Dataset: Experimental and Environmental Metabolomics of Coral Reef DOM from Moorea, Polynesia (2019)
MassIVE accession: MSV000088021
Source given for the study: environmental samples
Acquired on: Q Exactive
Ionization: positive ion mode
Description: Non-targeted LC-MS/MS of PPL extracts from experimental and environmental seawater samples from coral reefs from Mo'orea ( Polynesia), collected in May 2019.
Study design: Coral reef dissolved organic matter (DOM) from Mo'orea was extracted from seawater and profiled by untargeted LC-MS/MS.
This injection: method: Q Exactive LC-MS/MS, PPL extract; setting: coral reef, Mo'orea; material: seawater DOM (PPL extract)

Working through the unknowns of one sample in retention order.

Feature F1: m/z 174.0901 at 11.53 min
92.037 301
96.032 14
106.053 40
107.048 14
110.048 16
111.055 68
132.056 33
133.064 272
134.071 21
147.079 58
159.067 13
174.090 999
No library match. Formula: undetermined. Fragments with one fitting formula: 134.071 C7H8N3+, 132.056 C7H6N3+.

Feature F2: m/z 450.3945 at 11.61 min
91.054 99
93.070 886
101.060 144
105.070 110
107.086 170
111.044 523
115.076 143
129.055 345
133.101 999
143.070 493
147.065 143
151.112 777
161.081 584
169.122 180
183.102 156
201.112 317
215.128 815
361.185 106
Composition C28H52NO3+; not identified further. This scan alone may not settle the call. Estimated probability 0.98.

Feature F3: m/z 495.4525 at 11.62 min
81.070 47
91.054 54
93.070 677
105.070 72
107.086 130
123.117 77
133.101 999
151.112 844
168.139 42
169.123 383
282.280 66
Best ion formula, uncertain: C30H59N2O3+. Another ion of the same compound would help confirm this. Estimated probability 0.89.

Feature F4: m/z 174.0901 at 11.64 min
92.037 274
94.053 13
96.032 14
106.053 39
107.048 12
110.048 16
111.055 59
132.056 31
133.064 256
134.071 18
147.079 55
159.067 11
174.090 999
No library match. Formula: undetermined. Fragments with one fitting formula: 134.071 C7H8N3+, 132.056 C7H6N3+.

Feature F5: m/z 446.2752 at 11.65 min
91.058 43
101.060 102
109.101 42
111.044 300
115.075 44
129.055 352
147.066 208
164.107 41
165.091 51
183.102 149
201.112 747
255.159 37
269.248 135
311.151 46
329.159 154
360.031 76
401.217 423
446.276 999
Fragment formulas: 401.217 C20H33O8+, 201.112 C10H17O4+. Best ion formula, uncertain: C22H40NO8+. Estimated probability 0.77.

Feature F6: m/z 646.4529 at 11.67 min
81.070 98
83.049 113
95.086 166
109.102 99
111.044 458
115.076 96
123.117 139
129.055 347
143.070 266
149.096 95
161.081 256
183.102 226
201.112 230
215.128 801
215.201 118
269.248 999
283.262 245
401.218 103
Ion C34H64NO10+, likely [M+NH4]+ of C34H60O10; structure open. This scan alone may not settle the call. Estimated probability 0.91.

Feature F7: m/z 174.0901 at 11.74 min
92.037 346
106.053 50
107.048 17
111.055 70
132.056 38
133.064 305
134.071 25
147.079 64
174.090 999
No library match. Formula: undetermined. Fragments with one fitting formula: 134.071 C7H8N3+, 132.056 C7H6N3+.

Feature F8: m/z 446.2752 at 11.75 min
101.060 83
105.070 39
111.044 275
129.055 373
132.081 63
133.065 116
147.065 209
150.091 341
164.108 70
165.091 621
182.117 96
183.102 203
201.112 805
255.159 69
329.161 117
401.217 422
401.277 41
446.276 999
Main product ions: 401.217 C20H33O8+, 201.112 C10H17O4+, 165.091 C10H13O2+. Best ion formula, uncertain: C22H40NO8+. Estimated probability 0.72.

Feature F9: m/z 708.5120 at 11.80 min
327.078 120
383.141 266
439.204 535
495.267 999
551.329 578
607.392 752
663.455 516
Likely siloxane background ion. This scan alone may not settle the call. Estimated probability 0.93.

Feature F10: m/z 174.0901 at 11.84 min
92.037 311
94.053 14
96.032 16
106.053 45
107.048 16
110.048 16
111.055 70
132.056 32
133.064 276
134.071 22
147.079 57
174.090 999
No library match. Formula: undetermined. Fragments with one fitting formula: 134.071 C7H8N3+, 132.056 C7H6N3+.

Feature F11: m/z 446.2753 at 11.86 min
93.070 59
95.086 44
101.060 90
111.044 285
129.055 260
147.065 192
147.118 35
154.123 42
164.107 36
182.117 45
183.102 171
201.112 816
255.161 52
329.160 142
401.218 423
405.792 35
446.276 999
Assigned ions: 401.218 C20H33O8+, 201.112 C10H17O4+, 183.102 C10H15O3+, 111.044 C6H7O2+. Best ion formula, uncertain: C22H40NO8+. Estimated probability 0.72.

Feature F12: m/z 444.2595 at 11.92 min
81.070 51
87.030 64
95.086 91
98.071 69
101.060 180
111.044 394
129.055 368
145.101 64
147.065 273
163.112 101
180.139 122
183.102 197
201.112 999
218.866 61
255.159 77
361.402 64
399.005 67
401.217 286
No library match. Tentative formulas, best first: C22H38NO8+ 0.90. If right, neutral C22H34O8, [M+NH4]+. Assuming C22H38NO8+: fragment formulas: 201.112 C10H17O4+, 111.044 C6H7O2+.

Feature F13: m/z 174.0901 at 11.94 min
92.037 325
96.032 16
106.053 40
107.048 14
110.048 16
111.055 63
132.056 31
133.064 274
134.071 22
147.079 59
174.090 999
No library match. Formula: undetermined. Fragments with one fitting formula: 134.071 C7H8N3+, 132.056 C7H6N3+.

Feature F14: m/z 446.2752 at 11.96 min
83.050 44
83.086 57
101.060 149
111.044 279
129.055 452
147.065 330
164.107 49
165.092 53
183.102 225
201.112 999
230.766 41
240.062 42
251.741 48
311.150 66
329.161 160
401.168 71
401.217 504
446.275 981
Peaks explained: 401.217 C20H33O8+, 201.112 C10H17O4+. Best ion formula, uncertain: C22H40NO8+. Estimated probability 0.72.

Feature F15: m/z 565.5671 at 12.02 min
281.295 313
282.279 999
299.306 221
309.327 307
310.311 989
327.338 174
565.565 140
Fragments: 310.311 C20H40NO+, 309.327 C20H41N2+, 282.279 C18H36NO+, 281.295 C18H37N2+. Likely N-[2-(hexadecanoylamino)ethyl]octadecanamide, CCCCCCCCCCCCCCCCCC(=O)NCCNC(=O)CCCCCCCCCCCCCCC or a close isomer (C36H72N2O2, [M+H]+). Estimated probability 0.73.
Structure candidates for C36H72N2O2 [M+H]+, most likely first: N-[2-(hexadecanoylamino)ethyl]octadecanamide, CCCCCCCCCCCCCCCCCC(=O)NCCNC(=O)CCCCCCCCCCCCCCC 0.73 | none of these 0.27
